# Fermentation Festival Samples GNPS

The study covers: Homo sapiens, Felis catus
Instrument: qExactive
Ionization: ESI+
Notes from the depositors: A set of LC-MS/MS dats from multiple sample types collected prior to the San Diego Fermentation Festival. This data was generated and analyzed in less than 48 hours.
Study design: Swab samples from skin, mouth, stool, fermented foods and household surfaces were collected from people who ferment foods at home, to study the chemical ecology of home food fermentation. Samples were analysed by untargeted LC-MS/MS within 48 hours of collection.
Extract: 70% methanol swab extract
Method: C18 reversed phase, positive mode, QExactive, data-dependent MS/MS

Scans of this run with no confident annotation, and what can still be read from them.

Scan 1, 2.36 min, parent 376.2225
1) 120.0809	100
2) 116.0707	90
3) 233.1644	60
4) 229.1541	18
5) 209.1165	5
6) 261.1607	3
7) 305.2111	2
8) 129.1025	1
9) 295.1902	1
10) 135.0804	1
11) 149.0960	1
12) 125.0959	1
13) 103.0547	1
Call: Low-mass fragments fit 120.0809 C8H10N+, 116.0707 C5H10NO2+. No formula scored well. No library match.

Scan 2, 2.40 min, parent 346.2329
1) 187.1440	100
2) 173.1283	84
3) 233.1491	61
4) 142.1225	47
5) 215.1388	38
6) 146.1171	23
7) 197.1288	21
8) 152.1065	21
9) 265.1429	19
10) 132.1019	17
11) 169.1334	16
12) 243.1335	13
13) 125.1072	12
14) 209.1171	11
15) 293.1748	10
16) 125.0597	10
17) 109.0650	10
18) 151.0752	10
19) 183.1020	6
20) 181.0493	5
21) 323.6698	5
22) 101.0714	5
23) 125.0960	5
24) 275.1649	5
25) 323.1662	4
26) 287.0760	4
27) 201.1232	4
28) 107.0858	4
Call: Low-mass fragments fit 173.1283 C8H17N2O2+, 169.1334 C9H17N2O+, 142.1225 C8H16NO+, 132.1019 C6H14NO2+, 125.1072 C7H13N2+. No formula scored well. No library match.

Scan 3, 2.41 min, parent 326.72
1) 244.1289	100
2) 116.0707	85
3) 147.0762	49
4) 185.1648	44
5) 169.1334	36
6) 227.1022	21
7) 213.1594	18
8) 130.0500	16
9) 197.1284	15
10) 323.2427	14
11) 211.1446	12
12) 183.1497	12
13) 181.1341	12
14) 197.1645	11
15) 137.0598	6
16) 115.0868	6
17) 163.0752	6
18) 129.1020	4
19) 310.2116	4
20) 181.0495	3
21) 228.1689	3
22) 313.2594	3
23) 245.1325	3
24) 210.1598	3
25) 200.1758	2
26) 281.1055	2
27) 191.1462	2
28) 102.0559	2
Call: Low-mass fragments fit 116.0707 C5H10NO2+, 115.0868 C5H11N2O+. No formula scored well. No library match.

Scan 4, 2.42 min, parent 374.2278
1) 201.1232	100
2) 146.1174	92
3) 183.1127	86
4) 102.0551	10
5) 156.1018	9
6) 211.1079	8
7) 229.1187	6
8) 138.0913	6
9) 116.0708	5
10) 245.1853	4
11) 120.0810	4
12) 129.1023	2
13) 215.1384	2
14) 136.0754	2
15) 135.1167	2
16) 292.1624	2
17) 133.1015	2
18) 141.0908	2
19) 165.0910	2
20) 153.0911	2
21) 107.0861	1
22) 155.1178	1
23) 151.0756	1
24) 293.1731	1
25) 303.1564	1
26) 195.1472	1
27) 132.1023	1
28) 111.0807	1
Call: Low-mass fragments fit 156.1018 C8H14NO2+, 146.1174 C7H16NO2+, 138.0913 C8H12NO+, 102.0551 C4H8NO2+. No formula scored well. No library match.

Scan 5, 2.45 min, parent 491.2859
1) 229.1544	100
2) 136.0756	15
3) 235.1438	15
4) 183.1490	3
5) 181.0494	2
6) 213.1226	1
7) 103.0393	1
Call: Low-mass fragments fit 136.0756 C8H10NO+. No formula scored well. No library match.

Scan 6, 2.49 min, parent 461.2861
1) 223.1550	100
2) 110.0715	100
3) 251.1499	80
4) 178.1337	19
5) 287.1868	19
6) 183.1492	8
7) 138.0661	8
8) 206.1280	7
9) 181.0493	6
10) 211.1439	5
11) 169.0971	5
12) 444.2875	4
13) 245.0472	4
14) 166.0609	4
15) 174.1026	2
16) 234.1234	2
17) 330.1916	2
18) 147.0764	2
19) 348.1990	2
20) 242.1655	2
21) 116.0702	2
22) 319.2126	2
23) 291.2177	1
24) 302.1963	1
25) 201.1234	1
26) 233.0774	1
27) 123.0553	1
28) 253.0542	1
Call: Low-mass fragments fit 138.0661 C6H8N3O+. No formula scored well. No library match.

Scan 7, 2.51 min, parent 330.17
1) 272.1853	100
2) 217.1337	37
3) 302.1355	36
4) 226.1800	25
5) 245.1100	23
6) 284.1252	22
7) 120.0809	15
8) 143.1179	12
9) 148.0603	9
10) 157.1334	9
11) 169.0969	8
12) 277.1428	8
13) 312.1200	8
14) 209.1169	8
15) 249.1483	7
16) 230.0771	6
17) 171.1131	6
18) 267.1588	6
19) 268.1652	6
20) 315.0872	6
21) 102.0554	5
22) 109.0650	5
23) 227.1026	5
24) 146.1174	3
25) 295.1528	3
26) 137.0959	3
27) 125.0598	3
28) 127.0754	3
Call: Low-mass fragments fit 157.1334 C8H17N2O+, 143.1179 C7H15N2O+, 120.0809 C8H10N+, 109.0650 C7H9O+, 102.0554 C4H8NO2+. No formula scored well. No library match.

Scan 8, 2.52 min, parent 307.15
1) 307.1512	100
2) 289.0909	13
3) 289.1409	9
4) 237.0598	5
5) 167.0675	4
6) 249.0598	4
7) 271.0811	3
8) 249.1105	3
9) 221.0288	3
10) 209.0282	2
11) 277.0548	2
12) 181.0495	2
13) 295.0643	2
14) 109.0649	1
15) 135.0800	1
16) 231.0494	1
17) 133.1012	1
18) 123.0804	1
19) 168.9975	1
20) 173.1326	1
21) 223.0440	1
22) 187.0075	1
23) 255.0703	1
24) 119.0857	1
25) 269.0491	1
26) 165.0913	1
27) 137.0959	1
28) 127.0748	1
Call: Low-mass fragments fit 133.1012 C10H13+, 123.0804 C8H11O+, 119.0857 C9H11+, 109.0649 C7H9O+. No formula scored well. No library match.

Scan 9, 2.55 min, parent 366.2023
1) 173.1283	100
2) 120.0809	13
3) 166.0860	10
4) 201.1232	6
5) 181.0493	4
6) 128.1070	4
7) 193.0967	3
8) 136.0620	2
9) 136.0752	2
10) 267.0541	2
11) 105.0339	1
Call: Low-mass fragments fit 173.1283 C8H17N2O2+, 120.0809 C8H10N+. No formula scored well. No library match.

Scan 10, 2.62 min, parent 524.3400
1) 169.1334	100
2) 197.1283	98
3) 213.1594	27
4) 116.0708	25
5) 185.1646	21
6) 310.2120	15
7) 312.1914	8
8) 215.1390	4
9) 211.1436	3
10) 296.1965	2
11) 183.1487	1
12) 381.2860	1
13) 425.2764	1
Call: Low-mass fragments fit 169.1334 C9H17N2O+, 116.0708 C5H10NO2+. No formula scored well. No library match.

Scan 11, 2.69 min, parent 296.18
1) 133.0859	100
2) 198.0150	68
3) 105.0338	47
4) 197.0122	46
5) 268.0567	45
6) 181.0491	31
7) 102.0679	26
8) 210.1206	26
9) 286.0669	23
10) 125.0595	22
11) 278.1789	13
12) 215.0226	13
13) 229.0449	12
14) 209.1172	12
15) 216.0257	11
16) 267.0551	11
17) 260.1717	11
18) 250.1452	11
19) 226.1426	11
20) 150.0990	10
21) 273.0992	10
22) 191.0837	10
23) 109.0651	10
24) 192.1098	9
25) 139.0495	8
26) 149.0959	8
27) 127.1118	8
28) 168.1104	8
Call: Low-mass fragments fit 149.0959 C10H13O+, 133.0859 C6H13O3+, 127.1118 C8H15O+, 109.0651 C7H9O+. No formula scored well. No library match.

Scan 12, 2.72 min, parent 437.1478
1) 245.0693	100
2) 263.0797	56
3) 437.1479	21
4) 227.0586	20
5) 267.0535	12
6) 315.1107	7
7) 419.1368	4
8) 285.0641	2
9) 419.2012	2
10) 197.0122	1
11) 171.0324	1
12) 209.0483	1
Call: No formula scored well. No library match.

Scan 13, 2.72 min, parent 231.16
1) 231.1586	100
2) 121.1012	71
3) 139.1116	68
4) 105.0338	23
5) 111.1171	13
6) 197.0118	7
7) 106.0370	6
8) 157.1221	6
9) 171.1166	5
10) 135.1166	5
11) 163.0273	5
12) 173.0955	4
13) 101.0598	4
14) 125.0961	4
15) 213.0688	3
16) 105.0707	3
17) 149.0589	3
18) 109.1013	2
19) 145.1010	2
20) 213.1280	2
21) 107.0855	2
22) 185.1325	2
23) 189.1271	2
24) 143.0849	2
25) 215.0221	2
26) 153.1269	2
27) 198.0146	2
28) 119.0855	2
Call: Low-mass fragments fit 171.1166 C13H15+, 157.1221 C9H17O2+, 139.1116 C9H15O+, 111.1171 C8H15+, 101.0598 C5H9O2+. No formula scored well. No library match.

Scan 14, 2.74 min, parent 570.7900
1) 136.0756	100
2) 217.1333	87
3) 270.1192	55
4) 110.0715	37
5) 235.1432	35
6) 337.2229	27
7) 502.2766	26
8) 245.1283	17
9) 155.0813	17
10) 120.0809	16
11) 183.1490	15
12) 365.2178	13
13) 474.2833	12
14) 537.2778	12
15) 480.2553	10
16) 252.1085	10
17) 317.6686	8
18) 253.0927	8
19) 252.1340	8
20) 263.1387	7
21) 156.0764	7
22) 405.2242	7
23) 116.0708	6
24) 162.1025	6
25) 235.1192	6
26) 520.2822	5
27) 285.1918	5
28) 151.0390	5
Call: Low-mass fragments fit 156.0764 C6H10N3O2+, 155.0813 C7H11N2O2+, 136.0756 C8H10NO+, 120.0809 C8H10N+, 116.0708 C5H10NO2+. No formula scored well. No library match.

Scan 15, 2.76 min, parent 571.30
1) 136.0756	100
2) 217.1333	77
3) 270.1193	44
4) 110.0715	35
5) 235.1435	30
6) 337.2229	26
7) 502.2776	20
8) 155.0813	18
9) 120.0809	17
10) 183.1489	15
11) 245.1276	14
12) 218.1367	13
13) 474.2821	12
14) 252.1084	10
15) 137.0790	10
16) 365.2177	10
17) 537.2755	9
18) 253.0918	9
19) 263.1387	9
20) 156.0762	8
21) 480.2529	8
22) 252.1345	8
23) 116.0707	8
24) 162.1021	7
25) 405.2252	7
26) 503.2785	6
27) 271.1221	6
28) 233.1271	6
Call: Low-mass fragments fit 156.0762 C6H10N3O2+, 155.0813 C7H11N2O2+, 136.0756 C8H10NO+, 120.0809 C8H10N+, 116.0707 C5H10NO2+. No formula scored well. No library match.

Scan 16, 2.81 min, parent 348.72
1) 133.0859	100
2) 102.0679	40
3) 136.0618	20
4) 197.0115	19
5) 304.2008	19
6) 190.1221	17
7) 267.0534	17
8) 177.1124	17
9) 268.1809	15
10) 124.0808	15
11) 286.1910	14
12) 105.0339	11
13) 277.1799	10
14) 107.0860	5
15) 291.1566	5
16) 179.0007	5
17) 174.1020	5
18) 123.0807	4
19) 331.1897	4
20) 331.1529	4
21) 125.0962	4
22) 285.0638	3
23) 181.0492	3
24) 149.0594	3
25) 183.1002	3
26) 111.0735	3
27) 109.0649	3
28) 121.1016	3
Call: Low-mass fragments fit 136.0618 C5H6N5+, 133.0859 C6H13O3+, 107.0860 C8H11+. No formula scored well. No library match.

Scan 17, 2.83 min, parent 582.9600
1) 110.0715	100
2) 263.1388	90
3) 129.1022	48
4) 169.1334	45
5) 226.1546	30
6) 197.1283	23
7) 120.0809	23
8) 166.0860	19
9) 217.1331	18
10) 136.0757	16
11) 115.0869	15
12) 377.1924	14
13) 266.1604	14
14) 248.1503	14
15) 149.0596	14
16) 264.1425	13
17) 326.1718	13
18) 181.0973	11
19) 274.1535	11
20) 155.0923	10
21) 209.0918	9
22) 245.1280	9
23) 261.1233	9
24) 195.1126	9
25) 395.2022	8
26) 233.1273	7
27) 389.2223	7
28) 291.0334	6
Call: Low-mass fragments fit 169.1334 C9H17N2O+, 136.0757 C8H10NO+, 129.1022 C6H13N2O+, 120.0809 C8H10N+, 115.0869 C5H11N2O+. No formula scored well. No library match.

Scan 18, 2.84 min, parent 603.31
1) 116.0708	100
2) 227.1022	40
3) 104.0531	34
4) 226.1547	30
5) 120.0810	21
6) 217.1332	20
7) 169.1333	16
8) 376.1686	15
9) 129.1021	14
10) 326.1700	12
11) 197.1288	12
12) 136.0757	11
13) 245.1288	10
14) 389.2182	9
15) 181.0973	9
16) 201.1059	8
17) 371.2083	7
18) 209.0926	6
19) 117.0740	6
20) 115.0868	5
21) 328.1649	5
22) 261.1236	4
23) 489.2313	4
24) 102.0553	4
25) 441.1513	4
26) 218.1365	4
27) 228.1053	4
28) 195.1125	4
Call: Low-mass fragments fit 136.0757 C8H10NO+, 129.1021 C6H13N2O+, 120.0810 C8H10N+, 116.0708 C5H10NO2+. No formula scored well. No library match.

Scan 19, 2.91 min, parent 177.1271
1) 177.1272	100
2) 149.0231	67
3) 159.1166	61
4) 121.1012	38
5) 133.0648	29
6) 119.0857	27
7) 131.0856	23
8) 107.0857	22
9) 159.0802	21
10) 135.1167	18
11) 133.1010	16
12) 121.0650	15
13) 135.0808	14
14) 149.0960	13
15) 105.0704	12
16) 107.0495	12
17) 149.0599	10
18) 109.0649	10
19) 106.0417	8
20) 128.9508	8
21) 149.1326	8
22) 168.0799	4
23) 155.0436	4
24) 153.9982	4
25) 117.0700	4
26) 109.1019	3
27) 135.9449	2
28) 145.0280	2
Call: Low-mass fragments fit 159.1166 C12H15+, 135.1167 C10H15+, 131.0856 C10H11+, 119.0857 C9H11+, 107.0857 C8H11+. No formula scored well. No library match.
